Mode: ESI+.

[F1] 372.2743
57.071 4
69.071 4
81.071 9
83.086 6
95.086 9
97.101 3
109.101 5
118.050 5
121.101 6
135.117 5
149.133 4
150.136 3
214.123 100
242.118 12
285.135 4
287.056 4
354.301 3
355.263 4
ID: By mass alone: 121.101 C9H13+, 109.101 C8H13+, 95.086 C7H11+, 83.086 C6H11+, 81.071 C6H9+. Formula candidates: C20H38NO5+ (55% of fragment height). Observed at 12.7 min.

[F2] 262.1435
70.066 2 C4H8N+ loss of C11H12O3
80.050 2 C5H6N+ loss of C10H14O3
86.097 2 C5H12N+ loss of C10H8O3
94.030 13 C5H4NO+ loss of C10H16O2
109.029 2 C6H5O2+ loss of C9H15NO
120.081 2 C8H10N+ loss of C7H10O3
121.085 2
135.044 2 C8H7O2+ loss of C7H13NO
149.061 4 C9H9O2+ loss of C6H11NO
151.076 6 C9H11O2+ loss of C6H9NO
163.075 2 C10H11O2+ loss of C5H9NO
202.051 7
202.086 9 C12H12NO2+ loss of C3H8O
216.103 3 C13H14NO2+ loss of C2H6O
226.087 2
244.097 26
247.122 3 C14H17NO3+•
262.145 100 precursor
ID: The ion is C15H20NO3+. Confidence 0.95. Observed at 12.7 min.

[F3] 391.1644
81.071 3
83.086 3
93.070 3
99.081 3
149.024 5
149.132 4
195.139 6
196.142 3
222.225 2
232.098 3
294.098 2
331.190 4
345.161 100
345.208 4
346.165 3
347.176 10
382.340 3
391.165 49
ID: Precursor loses CH2O2 to 345.161. Formula candidates: C15H27N4O6S+ (65% of fragment height). Observed at 12.7 min.

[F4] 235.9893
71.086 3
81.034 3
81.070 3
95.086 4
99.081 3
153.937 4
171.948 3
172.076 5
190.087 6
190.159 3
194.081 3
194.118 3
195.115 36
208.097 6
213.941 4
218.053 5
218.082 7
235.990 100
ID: No annotation. Observed at 12.7 min.

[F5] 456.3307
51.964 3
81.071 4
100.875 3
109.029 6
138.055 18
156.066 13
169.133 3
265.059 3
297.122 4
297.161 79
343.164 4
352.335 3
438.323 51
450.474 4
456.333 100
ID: Precursor loses H2O to 438.323. By mass alone: 156.066 C7H10NO3+, 138.055 C7H8NO2+, 109.029 C6H5O2+. Observed at 12.7 min.

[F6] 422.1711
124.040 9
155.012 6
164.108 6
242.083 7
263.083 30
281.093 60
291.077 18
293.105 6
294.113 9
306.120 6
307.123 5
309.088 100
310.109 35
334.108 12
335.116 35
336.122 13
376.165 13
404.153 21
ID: Formula candidates: C23H24N3O5+ (76% of fragment height). The first would be C23H23N3O5 as [M+H]+. If C23H24N3O5+: fragment formulas: 334.108 C20H16NO4+, 310.109 C18H16NO4+, 309.088 C17H13N2O4+, 294.113 C18H16NO3+, 291.077 C17H11N2O3+, 281.093 C16H13N2O3+, 263.083 C16H11N2O2+, 242.083 C14H12NO3+, 164.108 C10H14NO+, 124.040 C6H6NO2+. Observed at 12.7 min.

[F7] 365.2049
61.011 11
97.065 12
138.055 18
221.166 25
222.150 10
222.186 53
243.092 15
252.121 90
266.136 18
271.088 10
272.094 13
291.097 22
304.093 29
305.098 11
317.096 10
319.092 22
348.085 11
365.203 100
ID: By mass alone: 97.065 C6H9O+. Observed at 12.7 min.

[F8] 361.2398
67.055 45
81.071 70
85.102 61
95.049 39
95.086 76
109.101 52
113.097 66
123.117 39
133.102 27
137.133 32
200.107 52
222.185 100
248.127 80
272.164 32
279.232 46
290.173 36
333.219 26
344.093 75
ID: By mass alone: 137.133 C10H17+, 133.102 C10H13+, 123.117 C9H15+, 113.097 C7H13O+, 109.101 C8H13+, 95.086 C7H11+, 95.049 C6H7O+, 85.102 C6H13+, 81.071 C6H9+, 67.055 C5H7+. Observed at 12.7 min.

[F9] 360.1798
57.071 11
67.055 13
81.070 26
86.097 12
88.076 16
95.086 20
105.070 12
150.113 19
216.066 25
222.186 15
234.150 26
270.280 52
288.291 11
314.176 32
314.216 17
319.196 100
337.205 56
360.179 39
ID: Ion formula probably C20H26NO5+. This spectrum alone may not be enough to confirm it. Observed at 12.7 min.

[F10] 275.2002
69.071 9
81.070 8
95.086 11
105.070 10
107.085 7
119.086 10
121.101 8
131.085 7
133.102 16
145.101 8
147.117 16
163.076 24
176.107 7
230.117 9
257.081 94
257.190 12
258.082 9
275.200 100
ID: The ion is C18H27O2+. Observed at 12.7 min.

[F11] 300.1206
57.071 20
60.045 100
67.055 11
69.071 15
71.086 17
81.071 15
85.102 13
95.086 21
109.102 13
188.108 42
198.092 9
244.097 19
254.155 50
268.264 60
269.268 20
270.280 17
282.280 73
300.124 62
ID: By mass alone: 109.102 C8H13+, 95.086 C7H11+, 85.102 C6H13+, 81.071 C6H9+, 71.086 C5H11+, 69.071 C5H9+, 67.055 C5H7+, 60.045 C2H6NO+, 57.071 C4H9+. Observed at 12.7 min.

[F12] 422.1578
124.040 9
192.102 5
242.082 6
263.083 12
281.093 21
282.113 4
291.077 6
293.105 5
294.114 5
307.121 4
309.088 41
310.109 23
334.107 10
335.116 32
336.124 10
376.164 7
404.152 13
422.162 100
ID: By mass alone: 124.040 C6H6NO2+. Observed at 12.7 min.

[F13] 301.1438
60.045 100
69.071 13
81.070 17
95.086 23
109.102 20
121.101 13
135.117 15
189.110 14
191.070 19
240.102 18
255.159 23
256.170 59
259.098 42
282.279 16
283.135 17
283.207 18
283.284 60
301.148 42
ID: Ion formula probably C18H21O4+. Another ion of the same compound would help confirm this. Observed at 12.7 min.

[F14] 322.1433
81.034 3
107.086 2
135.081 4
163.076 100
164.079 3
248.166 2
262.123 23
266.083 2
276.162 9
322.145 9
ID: Precursor loses C2H4O2 to 262.123. Formula candidates: C20H20NO3+ (82% of fragment height). If C20H20NO3+: fragment formulas: 262.123 C18H16NO+, 163.076 C10H11O2+. Observed at 12.7 min.

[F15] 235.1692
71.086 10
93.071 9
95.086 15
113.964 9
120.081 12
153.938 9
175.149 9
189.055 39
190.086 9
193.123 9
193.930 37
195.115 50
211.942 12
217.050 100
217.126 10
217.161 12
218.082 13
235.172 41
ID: By mass alone: 95.086 C7H11+, 93.071 C7H9+, 71.086 C5H11+. Observed at 12.7 min.

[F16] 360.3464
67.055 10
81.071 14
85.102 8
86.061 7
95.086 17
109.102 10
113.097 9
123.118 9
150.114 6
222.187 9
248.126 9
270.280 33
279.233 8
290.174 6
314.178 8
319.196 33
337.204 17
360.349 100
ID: By mass alone: 150.114 C6H16NO3+, 123.118 C9H15+, 113.097 C7H13O+, 109.102 C8H13+, 95.086 C7H11+, 86.061 C4H8NO+, 85.102 C6H13+, 81.071 C6H9+. Observed at 12.7 min.

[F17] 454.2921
61.902 4
81.071 5
97.065 7 C6H9O+
140.071 5 C7H10NO2+
164.108 6 C10H14NO+
182.117 6
282.281 100 C18H36NO+ loss of C3H9O6P
294.163 8
295.058 6
295.166 13
313.275 18 C19H37O3+ loss of C2H8NO4P
358.142 10
ID: Ion formula probably C21H45NO7P+. Confidence 0.68. Observed at 12.7 min.

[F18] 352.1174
278.116 3
280.098 5 C17H14NO3+ loss of C3H4O2
292.098 7 C18H14NO3+ loss of C2H4O2
293.106 4
294.113 3
306.113 19 C19H16NO3+ loss of CH2O2
306.151 5
310.145 2
322.108 2
324.126 2
334.108 100 C20H16NO4+ loss of H2O
335.111 4
352.118 83 precursor
ID: Ion formula probably C20H18NO5+. Confidence 0.63. Observed at 12.7 min.

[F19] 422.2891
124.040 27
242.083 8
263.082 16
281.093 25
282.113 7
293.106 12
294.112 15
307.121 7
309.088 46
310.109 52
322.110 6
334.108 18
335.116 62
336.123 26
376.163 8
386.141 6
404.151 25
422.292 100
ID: By mass alone: 124.040 C6H6NO2+. Observed at 12.7 min.

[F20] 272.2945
57.071 14 C4H9+
62.061 26 C2H8NO+
69.071 3 C5H9+
71.086 11 C5H11+
81.034 2
85.102 10 C6H13+ loss of C11H25NO
109.101 2 C8H13+ loss of C9H25NO
155.975 3
194.081 2
198.040 3
216.102 10
226.126 2
230.118 6
244.098 3
244.135 6
254.077 2
254.106 8
272.295 100 precursor
ID: Ion C17H38NO+, likely [M+H]+ of C17H37NO; structure open. Confidence 0.75. Observed at 12.7 min.

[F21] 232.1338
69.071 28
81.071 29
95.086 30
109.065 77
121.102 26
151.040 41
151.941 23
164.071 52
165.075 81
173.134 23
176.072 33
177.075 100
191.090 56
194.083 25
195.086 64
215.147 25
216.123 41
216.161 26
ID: The ion is C14H18NO2+. A better scan would help confirm this. Some main peaks are unassigned, so the spectrum may be mixed. Observed at 12.7 min.

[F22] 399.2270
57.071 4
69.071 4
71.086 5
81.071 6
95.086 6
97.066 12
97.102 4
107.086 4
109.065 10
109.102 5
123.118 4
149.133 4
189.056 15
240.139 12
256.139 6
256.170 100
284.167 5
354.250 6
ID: By mass alone: 109.102 C8H13+, 109.065 C7H9O+, 97.066 C6H9O+, 95.086 C7H11+, 81.071 C6H9+. Formula candidates: C23H31N2O4+ (88% of fragment height). Observed at 12.7 min.

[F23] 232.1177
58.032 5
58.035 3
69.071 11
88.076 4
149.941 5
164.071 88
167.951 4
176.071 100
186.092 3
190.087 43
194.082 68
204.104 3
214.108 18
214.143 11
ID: Ion formula probably C10H18NO5+. Observed at 12.7 min.

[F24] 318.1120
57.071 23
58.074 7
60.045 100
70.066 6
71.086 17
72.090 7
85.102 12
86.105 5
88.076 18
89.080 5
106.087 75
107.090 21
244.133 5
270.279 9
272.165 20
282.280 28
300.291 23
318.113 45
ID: Formula candidates: C20H16NO3+ (53% of fragment height). If C20H16NO3+: peaks explained: 70.066 C4H8N+, 60.045 C2H6NO+. Observed at 12.7 min.

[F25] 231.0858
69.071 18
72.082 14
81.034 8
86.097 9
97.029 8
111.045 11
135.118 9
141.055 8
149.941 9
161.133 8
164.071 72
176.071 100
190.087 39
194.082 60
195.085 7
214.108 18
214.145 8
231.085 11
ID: By mass alone: 141.055 C7H9O3+, 111.045 C6H7O2+, 97.029 C5H5O2+, 81.034 C5H5O+, 72.082 C4H10N+, 69.071 C5H9+. Observed at 12.7 min.

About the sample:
Source given for the study: cereal vinegar sediment (food)
Acquired on: Q Exactive HF-X
This injection: method: positive mode, HSS T3, Q Exactive HF-X; material: cereal vinegar sediment; extract: 80% methanol
Project: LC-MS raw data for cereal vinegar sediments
Tags: cereal vinegar sediment, LC-MS
Repository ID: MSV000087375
